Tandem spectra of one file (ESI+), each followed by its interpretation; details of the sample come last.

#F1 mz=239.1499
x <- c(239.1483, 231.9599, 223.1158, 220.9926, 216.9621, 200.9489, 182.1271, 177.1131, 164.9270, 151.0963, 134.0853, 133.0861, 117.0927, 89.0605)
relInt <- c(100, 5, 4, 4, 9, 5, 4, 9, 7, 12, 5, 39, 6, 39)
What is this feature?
[M+H]+ of C10H22O6; a weak lead is pentaethylene glycol, OCCOCCOCCOCCOCCO or something close to it. Elutes at 1.7 min.
Ranked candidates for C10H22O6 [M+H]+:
  pentaethylene glycol, OCCOCCOCCOCCOCCO (43%)
  4-[2-[2-(2-hydroxyethoxy)ethoxy]ethoxy]butane-1,3-diol, OCCOCCOCCOCC(O)CCO (3%)
  2-[2-[1-[2-(2-hydroxyethoxy)ethoxy]ethoxy]ethoxy]ethanol, CC(OCCOCCO)OCCOCCO (3%)
  not listed (51%)

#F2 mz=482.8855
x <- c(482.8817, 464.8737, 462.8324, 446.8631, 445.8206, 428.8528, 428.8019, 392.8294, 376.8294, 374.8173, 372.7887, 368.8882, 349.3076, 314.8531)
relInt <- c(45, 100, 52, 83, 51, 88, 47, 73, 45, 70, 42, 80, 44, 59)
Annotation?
Precursor loses H2O to 464.8737, 2 H2O to 446.8631, 3 H2O to 428.8528. No formula scored well. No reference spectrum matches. Elutes at 1.8 min.

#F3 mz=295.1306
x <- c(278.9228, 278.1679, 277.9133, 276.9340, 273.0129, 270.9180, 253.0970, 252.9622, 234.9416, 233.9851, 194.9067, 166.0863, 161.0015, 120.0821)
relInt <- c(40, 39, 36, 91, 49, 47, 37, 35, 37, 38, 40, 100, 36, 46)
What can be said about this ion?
Precursor loses C5H7NO3 to 166.0863. Composition C14H19N2O5+; not identified further. This scan alone may not settle the call. Some main peaks are unassigned, so the spectrum may be mixed. Elutes at 2.0 min.

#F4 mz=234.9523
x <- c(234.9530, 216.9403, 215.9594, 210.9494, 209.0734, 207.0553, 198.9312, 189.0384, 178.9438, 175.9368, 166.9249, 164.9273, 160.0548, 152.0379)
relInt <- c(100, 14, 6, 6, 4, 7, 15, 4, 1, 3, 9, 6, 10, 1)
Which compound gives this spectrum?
Precursor loses H2O to 216.9403, 2 H2O to 198.9312. No formula scored well. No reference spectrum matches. Elutes at 2.2 min.

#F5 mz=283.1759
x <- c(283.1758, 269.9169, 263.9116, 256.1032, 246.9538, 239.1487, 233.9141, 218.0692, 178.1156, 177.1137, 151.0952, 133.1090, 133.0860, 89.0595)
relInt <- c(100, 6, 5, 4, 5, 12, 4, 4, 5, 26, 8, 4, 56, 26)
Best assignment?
[M+H]+ of C12H26O7; a weak lead is Hexaethylene glycol, OCCOCCOCCOCCOCCOCCO or something close to it. This scan alone may not settle the call. Elutes at 2.0 min.
Ranked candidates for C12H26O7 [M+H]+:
  Hexaethylene glycol, OCCOCCOCCOCCOCCOCCO (35%)
  not listed (65%)

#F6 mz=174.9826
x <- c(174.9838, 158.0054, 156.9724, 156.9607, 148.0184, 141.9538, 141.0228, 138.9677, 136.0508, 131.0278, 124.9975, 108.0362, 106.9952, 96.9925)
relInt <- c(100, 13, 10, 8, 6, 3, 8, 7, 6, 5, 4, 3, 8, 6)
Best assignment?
Likely inorganic or metal-containing ion. This scan alone may not settle the call. Elutes at 2.1 min.

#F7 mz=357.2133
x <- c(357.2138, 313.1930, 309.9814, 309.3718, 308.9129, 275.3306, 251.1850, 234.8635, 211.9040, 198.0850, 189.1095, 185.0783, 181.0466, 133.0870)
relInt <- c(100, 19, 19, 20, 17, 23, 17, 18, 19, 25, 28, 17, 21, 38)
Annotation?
Ion formula probably C15H33O9+. This scan alone may not settle the call. Some main peaks are unassigned, so the spectrum may be mixed. Elutes at 2.2 min.

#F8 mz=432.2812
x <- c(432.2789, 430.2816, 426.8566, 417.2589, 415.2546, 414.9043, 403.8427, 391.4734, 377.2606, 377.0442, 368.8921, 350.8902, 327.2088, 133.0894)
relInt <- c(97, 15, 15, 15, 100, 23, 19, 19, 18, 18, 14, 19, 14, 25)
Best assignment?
Precursor loses NH3 to 415.2546. Ion formula probably C18H42NO10+. This scan alone may not settle the call. Some main peaks are unassigned, so the spectrum may be mixed. Elutes at 2.6 min.

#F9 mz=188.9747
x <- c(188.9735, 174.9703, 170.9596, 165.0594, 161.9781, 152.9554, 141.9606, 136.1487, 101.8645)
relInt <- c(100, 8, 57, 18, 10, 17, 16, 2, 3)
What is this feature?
Likely inorganic or metal-containing ion. This scan alone may not settle the call. Elutes at 2.2 min.

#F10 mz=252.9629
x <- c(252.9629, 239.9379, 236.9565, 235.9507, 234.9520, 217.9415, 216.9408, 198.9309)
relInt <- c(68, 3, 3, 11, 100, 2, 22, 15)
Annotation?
Likely inorganic or metal-containing ion. Elutes at 2.0 min.

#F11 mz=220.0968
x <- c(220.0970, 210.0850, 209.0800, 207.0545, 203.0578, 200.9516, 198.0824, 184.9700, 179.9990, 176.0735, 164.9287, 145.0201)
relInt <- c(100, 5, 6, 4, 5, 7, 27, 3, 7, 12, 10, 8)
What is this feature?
Ion formula probably C12H14NO3+. This scan alone may not settle the call. Elutes at 2.4 min.

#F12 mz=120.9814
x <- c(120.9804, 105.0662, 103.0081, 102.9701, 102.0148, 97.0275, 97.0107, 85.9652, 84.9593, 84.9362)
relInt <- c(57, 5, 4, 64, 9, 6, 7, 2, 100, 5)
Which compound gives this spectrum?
Likely inorganic or metal-containing ion. This scan alone may not settle the call. Elutes at 2.3 min.

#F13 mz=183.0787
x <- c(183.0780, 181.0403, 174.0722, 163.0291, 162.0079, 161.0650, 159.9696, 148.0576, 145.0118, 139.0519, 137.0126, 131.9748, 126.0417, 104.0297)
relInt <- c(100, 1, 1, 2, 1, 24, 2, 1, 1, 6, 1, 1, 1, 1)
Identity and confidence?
Likely inorganic or metal-containing ion. This scan alone may not settle the call. Elutes at 2.3 min.

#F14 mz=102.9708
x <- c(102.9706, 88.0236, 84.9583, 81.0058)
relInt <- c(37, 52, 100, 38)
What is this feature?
Likely inorganic or metal-containing ion. This scan alone may not settle the call. Elutes at 2.1 min.

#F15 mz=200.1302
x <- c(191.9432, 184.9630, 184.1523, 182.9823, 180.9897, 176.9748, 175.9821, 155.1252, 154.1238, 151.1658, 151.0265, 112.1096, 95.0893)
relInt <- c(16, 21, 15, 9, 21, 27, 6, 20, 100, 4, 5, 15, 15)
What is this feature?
Precursor loses CH2O2 to 154.1238. Formula candidates: C10H18NO3+ 0.12. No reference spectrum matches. Elutes at 2.1 min.

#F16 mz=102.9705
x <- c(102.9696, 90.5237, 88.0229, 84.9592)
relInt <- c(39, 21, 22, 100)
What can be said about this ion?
Likely inorganic or metal-containing ion. This scan alone may not settle the call. Elutes at 2.1 min.

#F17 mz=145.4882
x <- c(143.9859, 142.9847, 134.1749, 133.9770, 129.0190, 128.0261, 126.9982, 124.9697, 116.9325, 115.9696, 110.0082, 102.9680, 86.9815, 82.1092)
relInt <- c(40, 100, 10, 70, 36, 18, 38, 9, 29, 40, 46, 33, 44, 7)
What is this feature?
Likely inorganic or metal-containing ion. This scan alone may not settle the call. Elutes at 2.5 min.

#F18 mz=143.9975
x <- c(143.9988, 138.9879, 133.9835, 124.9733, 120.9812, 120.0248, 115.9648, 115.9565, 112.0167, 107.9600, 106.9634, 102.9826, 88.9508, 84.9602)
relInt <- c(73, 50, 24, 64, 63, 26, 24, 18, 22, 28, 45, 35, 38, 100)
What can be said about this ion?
Likely inorganic or metal-containing ion. This scan alone may not settle the call. Elutes at 1.8 min.

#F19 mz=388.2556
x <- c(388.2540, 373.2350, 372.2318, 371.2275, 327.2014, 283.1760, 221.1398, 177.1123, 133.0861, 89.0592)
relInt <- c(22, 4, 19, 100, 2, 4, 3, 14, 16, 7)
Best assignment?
Precursor loses NH3 to 371.2275. Assigned ions: 371.2275 C16H35O9+, 177.1123 C8H17O4+, 133.0861 C6H13O3+, 89.0592 C4H9O2+. [M+NH4]+ of C16H34O9, probably Octaethylene glycol, OCCOCCOCCOCCOCCOCCOCCOCCO. Likely class: Organooxygen compounds. Elutes at 2.5 min.
Ranked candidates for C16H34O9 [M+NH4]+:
  Octaethylene glycol, OCCOCCOCCOCCOCCOCCOCCOCCO (89%)
  not listed (11%)

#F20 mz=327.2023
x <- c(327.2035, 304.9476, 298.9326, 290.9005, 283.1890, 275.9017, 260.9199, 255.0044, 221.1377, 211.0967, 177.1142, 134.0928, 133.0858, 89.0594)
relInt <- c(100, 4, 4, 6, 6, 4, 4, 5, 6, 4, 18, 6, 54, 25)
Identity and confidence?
[M+H]+ of C14H30O8; best candidate, uncertain: heptaethylene glycol, OCCOCCOCCOCCOCCOCCOCCO. This scan alone may not settle the call. Elutes at 2.3 min.
Ranked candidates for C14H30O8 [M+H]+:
  heptaethylene glycol, OCCOCCOCCOCCOCCOCCOCCO (54%)
  not listed (46%)

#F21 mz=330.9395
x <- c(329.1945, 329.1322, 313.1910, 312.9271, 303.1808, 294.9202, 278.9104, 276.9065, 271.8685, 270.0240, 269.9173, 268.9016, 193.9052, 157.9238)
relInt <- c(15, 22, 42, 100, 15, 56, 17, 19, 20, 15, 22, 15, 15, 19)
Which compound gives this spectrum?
Precursor loses H2O to 312.9271, 2 H2O to 294.9202, 3 H2O to 276.9065, C3H9N to 271.8685. No formula scored well. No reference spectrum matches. Elutes at 1.9 min.

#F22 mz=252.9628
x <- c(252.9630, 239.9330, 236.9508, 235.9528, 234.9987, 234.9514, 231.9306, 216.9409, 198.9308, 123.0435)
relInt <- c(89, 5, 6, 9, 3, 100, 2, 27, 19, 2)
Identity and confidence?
Likely inorganic or metal-containing ion. Elutes at 2.5 min.

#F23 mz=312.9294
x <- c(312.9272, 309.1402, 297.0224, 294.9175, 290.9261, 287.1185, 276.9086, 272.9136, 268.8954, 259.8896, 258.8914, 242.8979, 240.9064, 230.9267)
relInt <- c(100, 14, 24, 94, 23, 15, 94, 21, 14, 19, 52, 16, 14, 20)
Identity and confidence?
Likely inorganic or metal-containing ion. This scan alone may not settle the call. Elutes at 1.7 min.

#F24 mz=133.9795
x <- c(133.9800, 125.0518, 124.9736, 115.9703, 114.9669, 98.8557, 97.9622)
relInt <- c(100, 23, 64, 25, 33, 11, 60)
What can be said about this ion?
Likely inorganic or metal-containing ion. This scan alone may not settle the call. Elutes at 2.0 min.

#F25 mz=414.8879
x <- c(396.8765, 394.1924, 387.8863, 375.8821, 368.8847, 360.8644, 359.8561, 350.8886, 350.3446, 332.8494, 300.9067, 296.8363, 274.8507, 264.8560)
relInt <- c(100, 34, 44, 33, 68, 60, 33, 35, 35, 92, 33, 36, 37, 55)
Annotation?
Precursor loses H2O to 396.8765, CH2O2 to 368.8847. Formula candidates: C14H6BrCl2N2O4+ 0.09. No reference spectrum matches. Elutes at 1.8 min.

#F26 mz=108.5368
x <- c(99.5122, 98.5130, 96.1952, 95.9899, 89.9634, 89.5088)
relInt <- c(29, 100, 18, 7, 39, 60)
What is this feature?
Likely inorganic or metal-containing ion. This scan alone may not settle the call. Elutes at 2.0 min.

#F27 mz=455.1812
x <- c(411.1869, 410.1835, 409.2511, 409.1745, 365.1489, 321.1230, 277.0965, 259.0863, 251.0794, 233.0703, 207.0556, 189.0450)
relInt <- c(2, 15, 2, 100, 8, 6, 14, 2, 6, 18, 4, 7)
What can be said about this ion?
Likely metal adduct ion. Elutes at 2.5 min.

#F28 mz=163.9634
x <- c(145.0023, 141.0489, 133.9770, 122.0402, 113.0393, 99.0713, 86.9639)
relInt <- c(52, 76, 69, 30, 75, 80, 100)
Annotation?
Likely inorganic or metal-containing ion. This scan alone may not settle the call. Elutes at 2.1 min.

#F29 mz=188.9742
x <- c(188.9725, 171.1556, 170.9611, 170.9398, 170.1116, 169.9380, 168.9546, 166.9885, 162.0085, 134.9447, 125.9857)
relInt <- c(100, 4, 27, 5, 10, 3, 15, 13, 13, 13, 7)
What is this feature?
Likely inorganic or metal-containing ion. This scan alone may not settle the call. Elutes at 1.8 min.

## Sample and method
Source: Homo sapiens
Mass spectrometer: maXis
Extract: ethanol-water 1:1
Method: C18 reverse phase, ESI positive, maXis
Clinical group: healthy
Material: facial skin swab
Title: Shiseido skin samples
